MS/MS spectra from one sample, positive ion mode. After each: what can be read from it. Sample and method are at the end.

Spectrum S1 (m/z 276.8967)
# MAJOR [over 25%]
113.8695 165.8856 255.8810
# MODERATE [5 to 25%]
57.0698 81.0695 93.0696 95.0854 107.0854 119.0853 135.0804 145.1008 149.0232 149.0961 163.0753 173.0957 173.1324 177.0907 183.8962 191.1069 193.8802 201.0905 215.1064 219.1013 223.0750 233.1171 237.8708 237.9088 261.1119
Reads as inorganic or metal-containing ion. A better scan would help confirm this. Estimated probability 0.78. RT 897 s.

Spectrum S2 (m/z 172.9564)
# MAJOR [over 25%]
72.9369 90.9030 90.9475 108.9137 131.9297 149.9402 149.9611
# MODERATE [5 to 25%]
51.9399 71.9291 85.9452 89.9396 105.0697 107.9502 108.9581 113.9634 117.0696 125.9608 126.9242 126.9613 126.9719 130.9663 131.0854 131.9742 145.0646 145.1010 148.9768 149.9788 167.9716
Reads as inorganic or metal-containing ion. Estimated probability 0.80. RT 898 s.

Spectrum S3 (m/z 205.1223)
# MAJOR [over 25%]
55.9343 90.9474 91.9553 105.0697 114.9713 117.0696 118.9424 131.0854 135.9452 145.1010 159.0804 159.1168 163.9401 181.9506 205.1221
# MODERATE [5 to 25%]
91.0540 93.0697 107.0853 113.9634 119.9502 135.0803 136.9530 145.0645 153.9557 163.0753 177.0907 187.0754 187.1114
Precursor loses C2H4 to 177.0907, CH2O2 to 159.1168, C2H6O to 159.0804, C2H4O2 to 145.1010. Assigned ions: 159.1168 C12H15+, 145.1010 C11H13+, 131.0854 C10H11+. Ion formula C13H17O2+; adduct and structure open. RT 898 s.

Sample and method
Instrument: Orbitrap Fusion Lumos
Method: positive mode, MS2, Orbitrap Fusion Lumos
Material: marine dissolved organic matter
Data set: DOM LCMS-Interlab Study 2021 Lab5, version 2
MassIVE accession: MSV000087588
